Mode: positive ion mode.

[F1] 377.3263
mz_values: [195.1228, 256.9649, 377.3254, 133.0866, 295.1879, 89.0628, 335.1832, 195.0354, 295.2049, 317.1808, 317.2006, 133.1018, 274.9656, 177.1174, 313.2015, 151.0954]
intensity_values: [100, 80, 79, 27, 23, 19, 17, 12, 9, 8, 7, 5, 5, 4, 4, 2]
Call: Ion formula probably C21H45O5+. A better scan would help confirm this. tR 136 s.

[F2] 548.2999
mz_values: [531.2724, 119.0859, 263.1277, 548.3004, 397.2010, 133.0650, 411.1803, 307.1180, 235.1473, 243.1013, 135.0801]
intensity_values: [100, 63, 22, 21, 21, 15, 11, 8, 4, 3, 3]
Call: Likely formula C33H38O6 ([M+NH4]+, ion C33H42NO6+). Estimated probability 0.90. tR 137 s.
Peak formulas, by exact mass: 548.3004 = C33H42NO6+ (precursor); 531.2724 = C33H39O6+ (NH3 lost); 411.1803 = C24H27O6+ (C9H15N lost); 397.2010 = C24H29O5+ (C9H13NO lost); 307.1180 = C16H19O6+; 263.1277 = C15H19O4+; 133.0650 = C9H9O+; 119.0859 = C9H11+

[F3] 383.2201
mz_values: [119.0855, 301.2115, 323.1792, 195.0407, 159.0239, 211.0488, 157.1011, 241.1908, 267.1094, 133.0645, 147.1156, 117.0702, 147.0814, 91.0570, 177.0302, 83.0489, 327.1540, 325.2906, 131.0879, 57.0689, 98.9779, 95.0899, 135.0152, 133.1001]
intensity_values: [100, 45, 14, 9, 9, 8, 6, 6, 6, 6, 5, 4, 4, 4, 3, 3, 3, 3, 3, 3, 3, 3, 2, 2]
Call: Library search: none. Formula: undetermined. Fragments with one fitting formula: 157.1011 C12H13+, 119.0855 C9H11+. tR 139 s.

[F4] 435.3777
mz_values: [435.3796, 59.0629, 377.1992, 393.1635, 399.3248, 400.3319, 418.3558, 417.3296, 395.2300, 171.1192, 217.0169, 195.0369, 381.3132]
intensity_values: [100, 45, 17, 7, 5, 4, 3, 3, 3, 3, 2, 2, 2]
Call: Ion formula probably C23H51N2O5+. Another ion of the same compound would help confirm this. tR 139 s.

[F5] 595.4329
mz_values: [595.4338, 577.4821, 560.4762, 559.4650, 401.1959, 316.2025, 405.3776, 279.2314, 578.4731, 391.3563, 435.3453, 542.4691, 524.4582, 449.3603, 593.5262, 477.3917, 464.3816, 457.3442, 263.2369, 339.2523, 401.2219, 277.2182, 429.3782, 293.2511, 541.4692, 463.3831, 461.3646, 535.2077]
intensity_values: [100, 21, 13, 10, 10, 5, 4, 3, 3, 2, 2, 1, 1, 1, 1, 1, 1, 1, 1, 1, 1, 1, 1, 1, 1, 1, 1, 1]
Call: Ion formula probably C36H60NaO5+. Another ion of the same compound would help confirm this. tR 139 s.

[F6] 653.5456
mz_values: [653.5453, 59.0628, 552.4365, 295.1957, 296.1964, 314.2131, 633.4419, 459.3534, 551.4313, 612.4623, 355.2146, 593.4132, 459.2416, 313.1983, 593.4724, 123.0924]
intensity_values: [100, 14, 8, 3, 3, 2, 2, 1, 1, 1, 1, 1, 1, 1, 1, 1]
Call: The ion is C38H73N2O6+. Another ion of the same compound would help confirm this. Estimated probability 0.92. tR 140 s.
Peak formulas, by exact mass: 653.5453 = C38H73N2O6+ (precursor); 552.4365 = C33H60O6+•; 551.4313 = C33H59O6+ (C5H14N2 lost); 314.2131 = C20H28NO2+; 295.1957 = C20H25NO+•

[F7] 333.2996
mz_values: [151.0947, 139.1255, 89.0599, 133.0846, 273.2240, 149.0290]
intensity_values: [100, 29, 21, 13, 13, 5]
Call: Ion formula probably C19H41O4+. A better scan would help confirm this. tR 142 s.

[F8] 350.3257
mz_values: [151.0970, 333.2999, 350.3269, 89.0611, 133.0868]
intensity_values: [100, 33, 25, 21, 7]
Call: [M+NH4]+ of C19H40O4; a weak lead is 2-[2-(2-tridecoxyethoxy)ethoxy]ethanol, CCCCCCCCCCCCCOCCOCCOCCO or something close to it. Estimated probability 0.51. tR 142 s.
Peak formulas, by exact mass: 350.3269 = C19H44NO4+ (precursor); 333.2999 = C19H41O4+ (NH3 lost); 151.0970 = C6H15O4+ (C13H29N lost)
Ranked candidates for C19H40O4 [M+NH4]+: 2-[2-(2-tridecoxyethoxy)ethoxy]ethanol, CCCCCCCCCCCCCOCCOCCOCCO 0.51; something else 0.49

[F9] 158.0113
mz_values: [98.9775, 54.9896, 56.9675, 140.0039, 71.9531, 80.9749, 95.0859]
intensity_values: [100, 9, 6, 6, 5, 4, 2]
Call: Reads as inorganic or metal-containing ion. Estimated probability 0.80. tR 146 s.

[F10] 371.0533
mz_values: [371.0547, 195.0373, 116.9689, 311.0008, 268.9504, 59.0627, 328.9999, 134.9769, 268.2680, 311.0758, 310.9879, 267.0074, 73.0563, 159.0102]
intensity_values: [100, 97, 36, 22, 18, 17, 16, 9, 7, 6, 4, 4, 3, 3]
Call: Reads as metal adduct ion. Estimated probability 0.78. tR 147 s.

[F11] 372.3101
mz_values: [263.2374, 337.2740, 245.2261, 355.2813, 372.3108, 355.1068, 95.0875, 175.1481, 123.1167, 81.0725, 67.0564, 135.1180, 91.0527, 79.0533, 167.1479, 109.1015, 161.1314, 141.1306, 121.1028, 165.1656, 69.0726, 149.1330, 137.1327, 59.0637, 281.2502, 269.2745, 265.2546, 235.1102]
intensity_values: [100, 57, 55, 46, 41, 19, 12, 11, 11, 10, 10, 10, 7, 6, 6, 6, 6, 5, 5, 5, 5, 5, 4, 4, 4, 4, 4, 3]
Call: A weak lead: MG 18:2, C21H38O4, [M+NH4]+. A better scan would help confirm this. Estimated probability 0.55. tR 147 s.
Peak formulas, by exact mass: 372.3108 = C21H42NO4+ (precursor); 337.2740 = C21H37O3+ (H2O + NH3 lost); 263.2374 = C18H31O+ (C3H11NO3 lost); 245.2261 = C18H29+ (C3H13NO4 lost); 175.1481 = C13H19+ (C8H23NO4 lost); 149.1330 = C11H17+; 137.1327 = C10H17+; 135.1180 = C10H15+; 123.1167 = C9H15+; 109.1015 = C8H13+

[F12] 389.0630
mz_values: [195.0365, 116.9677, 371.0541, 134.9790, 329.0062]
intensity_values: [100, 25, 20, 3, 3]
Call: Possibly a dimer of the ion at 195.0365. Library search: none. Formula: undetermined. Precursor loses H2O to 371.0541. tR 149 s.

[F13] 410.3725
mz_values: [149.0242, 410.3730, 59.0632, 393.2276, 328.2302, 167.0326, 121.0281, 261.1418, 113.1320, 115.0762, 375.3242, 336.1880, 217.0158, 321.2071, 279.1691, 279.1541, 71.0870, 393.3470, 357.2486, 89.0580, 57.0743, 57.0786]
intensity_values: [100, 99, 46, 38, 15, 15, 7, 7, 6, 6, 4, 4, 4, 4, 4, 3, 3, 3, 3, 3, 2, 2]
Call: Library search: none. Formula: undetermined. Fragments with one fitting formula: 115.0762 C6H11O2+, 113.1320 C8H17+. tR 149 s.

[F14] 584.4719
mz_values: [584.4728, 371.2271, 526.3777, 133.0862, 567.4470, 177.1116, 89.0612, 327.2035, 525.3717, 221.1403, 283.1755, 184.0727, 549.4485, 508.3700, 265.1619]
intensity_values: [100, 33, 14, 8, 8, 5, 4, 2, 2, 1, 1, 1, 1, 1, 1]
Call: [M+NH4]+ of C30H62O9; a weak lead is CCCCCCCCCCCCCCOCCOCCOCCOCCOCCOCCOCCOCCO or something close to it. Estimated probability 0.51. tR 151 s.
Peak formulas, by exact mass: 584.4728 = C30H66NO9+ (precursor); 567.4470 = C30H63O9+ (NH3 lost); 371.2271 = C16H35O9+; 327.2035 = C14H31O8+; 221.1403 = C10H21O5+; 177.1116 = C8H17O4+; 133.0862 = C6H13O3+
Ranked candidates for C30H62O9 [M+NH4]+: CCCCCCCCCCCCCCOCCOCCOCCOCCOCCOCCOCCOCCO 0.39; CCCCCCCCCCCCC(C)OCCOCCOCCOCCOCCOCCOCCOCCO (in silico) 0.05; something else 0.56

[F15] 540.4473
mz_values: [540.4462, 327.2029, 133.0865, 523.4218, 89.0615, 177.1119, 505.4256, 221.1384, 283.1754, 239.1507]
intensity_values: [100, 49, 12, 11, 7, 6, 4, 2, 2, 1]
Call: Likely formula C28H58O8 ([M+NH4]+, ion C28H62NO8+). Estimated probability 0.87. tR 153 s.
Peak formulas, by exact mass: 540.4462 = C28H62NO8+ (precursor); 523.4218 = C28H59O8+ (NH3 lost); 327.2029 = C14H31O8+; 283.1754 = C12H27O7+
Ranked candidates for C28H58O8 [M+NH4]+: CCCCCCCCCCCCCCOCCOCCOCCOCCOCCOCCOCCO 0.26; CCCCCCCCCCCCC(C)OCCOCCOCCOCCOCCOCCOCCO (in silico) 0.06; something else 0.68

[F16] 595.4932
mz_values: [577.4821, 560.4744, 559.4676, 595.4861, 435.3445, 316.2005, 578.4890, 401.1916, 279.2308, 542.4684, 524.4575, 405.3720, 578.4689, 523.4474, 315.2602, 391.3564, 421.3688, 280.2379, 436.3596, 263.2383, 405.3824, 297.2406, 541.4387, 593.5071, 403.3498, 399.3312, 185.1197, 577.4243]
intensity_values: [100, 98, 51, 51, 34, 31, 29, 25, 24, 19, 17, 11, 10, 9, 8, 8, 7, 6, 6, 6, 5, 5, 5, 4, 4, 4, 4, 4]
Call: The ion is C36H67O6+. A better scan would help confirm this. tR 153 s.

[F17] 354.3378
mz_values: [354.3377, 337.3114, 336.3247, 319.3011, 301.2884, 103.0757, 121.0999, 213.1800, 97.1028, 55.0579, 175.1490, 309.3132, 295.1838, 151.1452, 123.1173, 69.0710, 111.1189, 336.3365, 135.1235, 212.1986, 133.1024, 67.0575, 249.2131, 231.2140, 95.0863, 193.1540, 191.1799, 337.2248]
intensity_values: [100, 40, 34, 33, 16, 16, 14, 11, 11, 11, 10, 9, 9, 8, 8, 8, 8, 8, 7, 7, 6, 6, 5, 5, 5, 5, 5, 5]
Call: Likely formula C22H43NO2 ([M+H]+, ion C22H44NO2+). Estimated probability 0.79. tR 159 s.
Peak formulas, by exact mass: 354.3377 = C22H44NO2+ (precursor); 337.3114 = C22H41O2+ (NH3 lost); 336.3247 = C22H42NO+ (H2O lost); 319.3011 = C22H39O+ (H2O + NH3 lost); 301.2884 = C22H37+ (2 H2O + NH3 lost); 191.1799 = C14H23+ (C8H21NO2 lost); 175.1490 = C13H19+ (C9H25NO2 lost); 133.1024 = C10H13+; 123.1173 = C9H15+; 103.0757 = C5H11O2+; 95.0863 = C7H11+; 69.0710 = C5H9+
Ranked candidates for C22H43NO2 [M+H]+: 22-aminodocos-13-enoic acid, NCCCCCCCCC=CCCCCCCCCCCCC(=O)O 0.07; something else 0.93

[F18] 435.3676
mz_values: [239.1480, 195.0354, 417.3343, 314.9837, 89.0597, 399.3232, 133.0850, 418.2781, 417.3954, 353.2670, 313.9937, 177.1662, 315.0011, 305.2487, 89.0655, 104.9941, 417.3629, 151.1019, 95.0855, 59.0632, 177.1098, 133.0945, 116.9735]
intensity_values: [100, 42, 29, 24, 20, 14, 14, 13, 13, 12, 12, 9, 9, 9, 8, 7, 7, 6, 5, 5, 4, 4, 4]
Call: [M+H]+ of C24H50O6; a weak lead is CCCCCCCCCCCCCCOCCOCCOCCOCCOCCO or something close to it. tR 159 s.

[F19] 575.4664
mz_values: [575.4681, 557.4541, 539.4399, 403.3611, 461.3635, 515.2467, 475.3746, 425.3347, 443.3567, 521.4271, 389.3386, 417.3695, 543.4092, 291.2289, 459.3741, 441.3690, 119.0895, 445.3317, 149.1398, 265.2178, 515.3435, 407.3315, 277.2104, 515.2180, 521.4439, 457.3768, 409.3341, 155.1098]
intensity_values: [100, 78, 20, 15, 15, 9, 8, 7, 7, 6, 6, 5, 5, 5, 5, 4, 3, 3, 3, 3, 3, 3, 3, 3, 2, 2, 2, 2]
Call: Ion formula probably C36H63O5+. A better scan would help confirm this. Estimated probability 0.76. tR 162 s.
Peak formulas, by exact mass: 575.4681 = C36H63O5+ (precursor); 557.4541 = C36H61O4+ (H2O lost); 461.3635 = C29H49O4+ (C7H14O lost); 445.3317 = C28H45O4+ (C8H18O lost); 265.2178 = C17H29O2+

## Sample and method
Species: Homo sapiens
Clinical group: healthy control
Material: fasted plasma
Method: positive mode QTOF
Data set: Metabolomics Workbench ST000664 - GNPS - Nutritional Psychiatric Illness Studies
